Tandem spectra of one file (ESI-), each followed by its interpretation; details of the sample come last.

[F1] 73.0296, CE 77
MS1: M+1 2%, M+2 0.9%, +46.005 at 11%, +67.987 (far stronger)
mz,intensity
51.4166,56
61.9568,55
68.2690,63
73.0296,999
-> The ion is C3H5O2-. This scan alone may not settle the call. tR 642 s.

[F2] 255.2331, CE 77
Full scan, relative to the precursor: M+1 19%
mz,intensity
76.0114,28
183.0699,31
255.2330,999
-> The ion is C16H31O2-. This scan alone may not settle the call. tR 642 s.

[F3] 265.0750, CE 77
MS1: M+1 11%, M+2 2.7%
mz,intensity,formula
59.0140,999,C2H3O2-
96.9603,385,HO4S-
105.7327,253,
155.2020,254,
-> Best ion formula, uncertain: C10H17O6S-. tR 643 s.

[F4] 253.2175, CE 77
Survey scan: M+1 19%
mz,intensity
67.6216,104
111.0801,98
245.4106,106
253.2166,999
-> The ion is C16H29O2-. This scan alone may not settle the call. tR 643 s.

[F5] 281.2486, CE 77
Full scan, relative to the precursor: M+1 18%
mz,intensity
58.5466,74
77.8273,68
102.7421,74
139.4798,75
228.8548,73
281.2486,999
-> The ion is C18H33O2-. This scan alone may not settle the call. tR 643 s.

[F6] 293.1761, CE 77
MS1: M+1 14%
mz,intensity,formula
56.7425,73,
83.5191,85,
97.2859,68,
121.5854,93,
220.1472,486,C14H20O2-•
221.1548,999,C14H21O2- loss of C3H4O2
236.1046,539,
258.6397,74,
-> Ion C17H25O4-, likely [M-H]- of C17H26O4; structure open. tR 643 s.
Ranked candidates for C17H26O4 [M-H]-: CC(C)(C)C1=CC(O)(CCC(=O)O)C=C(C(C)(C)C)C1=O (36%); CCOC(=O)C1=CC(O)(C(C)(C)C)C(=O)C(C(C)(C)C)=C1 (4%); (3,5-ditert-butyl-4-hydroxyphenyl) 3-hydroxypropanoate, CC(C)(C)c1cc(OC(=O)CCO)cc(C(C)(C)C)c1O (4%); not listed (56%)

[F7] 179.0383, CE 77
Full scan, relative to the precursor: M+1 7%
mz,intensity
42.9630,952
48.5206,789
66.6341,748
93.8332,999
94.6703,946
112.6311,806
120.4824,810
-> Best ion formula, uncertain: C6H11O4S-. This scan alone may not settle the call. Much of the strong signal is not assigned to this ion. tR 641 s.

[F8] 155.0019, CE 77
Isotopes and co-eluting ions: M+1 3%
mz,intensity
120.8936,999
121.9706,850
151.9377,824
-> Best ion formula, uncertain: C3H7O5S-. This scan alone may not settle the call. tR 643 s.

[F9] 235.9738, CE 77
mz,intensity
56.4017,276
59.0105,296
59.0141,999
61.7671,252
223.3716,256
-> Likely inorganic or metal-containing ion. This scan alone may not settle the call. tR 645 s.

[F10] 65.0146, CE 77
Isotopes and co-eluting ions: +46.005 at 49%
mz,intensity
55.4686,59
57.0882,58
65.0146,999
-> The ion is C3HN2-. This scan alone may not settle the call. tR 641 s.

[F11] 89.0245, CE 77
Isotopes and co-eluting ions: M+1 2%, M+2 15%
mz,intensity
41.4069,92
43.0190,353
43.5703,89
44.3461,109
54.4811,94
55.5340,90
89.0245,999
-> The ion is C3H5O3-. This scan alone may not settle the call. tR 644 s.

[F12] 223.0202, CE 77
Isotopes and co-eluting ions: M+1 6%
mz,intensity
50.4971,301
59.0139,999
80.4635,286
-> Likely salt cluster ion: C6H9O6Na2-. This scan alone may not settle the call. tR 642 s.

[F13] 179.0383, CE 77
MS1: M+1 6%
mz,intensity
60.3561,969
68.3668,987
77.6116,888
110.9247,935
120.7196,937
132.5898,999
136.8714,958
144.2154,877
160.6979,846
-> Best ion formula, uncertain: C6H11O4S-. This scan alone may not settle the call. Much of the strong signal is not assigned to this ion. tR 645 s.

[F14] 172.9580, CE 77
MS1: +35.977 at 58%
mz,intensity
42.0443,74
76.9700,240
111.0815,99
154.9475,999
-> Likely inorganic or metal-containing ion. tR 644 s.

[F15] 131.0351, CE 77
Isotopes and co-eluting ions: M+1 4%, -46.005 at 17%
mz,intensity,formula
41.6018,85,
61.9886,135,
62.7351,97,
66.3953,92,
87.0452,999,C4H7O2- loss of CO2
89.2474,85,
92.4652,84,
100.1923,92,
131.0354,374,C5H7O4- (precursor)
-> The ion is C5H7O4-. Likely class: Fatty Acyls. tR 646 s.

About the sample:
Species: Escherichia coli
Acquired on: Thermo Orbitrap Exploris 240
Preparation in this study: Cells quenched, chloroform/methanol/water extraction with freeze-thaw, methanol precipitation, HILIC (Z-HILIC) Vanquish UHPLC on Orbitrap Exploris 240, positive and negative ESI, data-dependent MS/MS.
Sample: strain: clinical isolate; treatment: untreated growth control; material: bacterial cell pellet; time: 2 h; timepoint: 2h
Study: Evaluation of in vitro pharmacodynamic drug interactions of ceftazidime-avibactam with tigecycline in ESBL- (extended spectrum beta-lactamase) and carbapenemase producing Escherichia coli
